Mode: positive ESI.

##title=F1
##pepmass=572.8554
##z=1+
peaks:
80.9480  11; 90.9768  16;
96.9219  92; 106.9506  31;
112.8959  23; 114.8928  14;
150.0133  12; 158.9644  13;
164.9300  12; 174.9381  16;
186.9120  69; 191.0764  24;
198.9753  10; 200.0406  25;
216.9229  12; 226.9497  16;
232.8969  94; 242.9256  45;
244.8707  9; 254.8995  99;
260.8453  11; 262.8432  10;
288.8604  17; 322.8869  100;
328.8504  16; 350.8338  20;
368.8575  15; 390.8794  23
Reads as inorganic or metal-containing ion. (p = 0.65). RT 0.6 min. CE 32.

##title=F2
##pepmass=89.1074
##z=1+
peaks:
70.9797  6; 72.0809  100 "C4H10N+"
C4H13N2+; most likely C4H12N2 as [M+H]+. No structure assigned. Class: Organonitrogen compounds. This scan alone may not settle the call. (p = 0.80). RT 0.5 min. CE 32.
Candidates for C4H12N2 [M+H]+, with the chance of each: Putrescine, NCCCCN 0.14; 1,1-Dimethylethylenediamine, CN(C)CCN 0.05; 3-aminopropyl(methanidyl)azanium, [CH2-][NH2+]CCCN 0.04; N-Ethylethylenediamine, CCNCCN 0.03; other 0.74

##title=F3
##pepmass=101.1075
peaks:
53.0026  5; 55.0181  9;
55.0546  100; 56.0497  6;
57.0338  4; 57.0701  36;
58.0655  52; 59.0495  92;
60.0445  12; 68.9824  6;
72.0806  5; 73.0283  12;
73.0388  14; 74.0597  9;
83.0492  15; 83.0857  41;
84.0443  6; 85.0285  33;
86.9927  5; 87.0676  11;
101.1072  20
The ion is C5H13N2+. Another ion of the same compound would help confirm this. The spectrum may be mixed. RT 0.1 min. CE 32.

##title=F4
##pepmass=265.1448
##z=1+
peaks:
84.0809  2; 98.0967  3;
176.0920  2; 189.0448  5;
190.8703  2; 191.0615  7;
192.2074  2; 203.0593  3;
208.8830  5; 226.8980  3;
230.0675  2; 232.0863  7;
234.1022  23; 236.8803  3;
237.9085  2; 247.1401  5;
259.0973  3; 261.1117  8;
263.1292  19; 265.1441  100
Likely calcium adduct ion: CaC12H26O2Na+. (p = 0.68). RT 0.4 min. CE 32.

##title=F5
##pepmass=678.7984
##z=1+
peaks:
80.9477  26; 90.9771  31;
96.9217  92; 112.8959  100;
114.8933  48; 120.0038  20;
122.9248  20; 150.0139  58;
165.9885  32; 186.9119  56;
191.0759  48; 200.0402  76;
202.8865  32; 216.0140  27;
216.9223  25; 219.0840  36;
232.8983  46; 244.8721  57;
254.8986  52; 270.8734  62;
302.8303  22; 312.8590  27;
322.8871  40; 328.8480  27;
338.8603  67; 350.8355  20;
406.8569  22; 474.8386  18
Reads as inorganic or metal-containing ion. (p = 0.65). RT 0.6 min. CE 32.

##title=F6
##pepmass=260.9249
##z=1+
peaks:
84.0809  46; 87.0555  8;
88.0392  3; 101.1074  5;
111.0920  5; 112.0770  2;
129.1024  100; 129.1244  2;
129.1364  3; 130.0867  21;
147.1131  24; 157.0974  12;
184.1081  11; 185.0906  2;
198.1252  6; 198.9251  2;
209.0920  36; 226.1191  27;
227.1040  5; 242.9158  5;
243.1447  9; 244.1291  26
No formula scored well. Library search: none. The spectrum may be mixed. RT 0.5 min. CE 32.

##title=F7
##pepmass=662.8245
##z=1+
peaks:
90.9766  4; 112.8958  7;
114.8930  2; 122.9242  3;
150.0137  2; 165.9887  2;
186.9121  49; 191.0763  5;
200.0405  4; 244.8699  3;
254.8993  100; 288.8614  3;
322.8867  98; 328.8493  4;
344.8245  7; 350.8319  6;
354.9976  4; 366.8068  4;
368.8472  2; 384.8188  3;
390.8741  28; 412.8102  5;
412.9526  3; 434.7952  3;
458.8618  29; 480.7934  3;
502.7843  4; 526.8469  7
Reads as inorganic or metal-containing ion. (p = 0.80). RT 0.6 min. CE 32.

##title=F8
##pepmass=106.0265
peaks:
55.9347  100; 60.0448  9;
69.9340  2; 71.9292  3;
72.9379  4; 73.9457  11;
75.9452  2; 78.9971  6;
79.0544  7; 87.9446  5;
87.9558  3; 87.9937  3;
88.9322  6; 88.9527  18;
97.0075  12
No formula scored well. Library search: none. The spectrum may be mixed. RT 0.3 min. CE 32.

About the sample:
Source: Homo sapiens
MS platform: Thermo Q Exactive HF-X Orbitrap
Birth outcome: Live birth
Clinical group: low semen quality
Material: seminal plasma
Run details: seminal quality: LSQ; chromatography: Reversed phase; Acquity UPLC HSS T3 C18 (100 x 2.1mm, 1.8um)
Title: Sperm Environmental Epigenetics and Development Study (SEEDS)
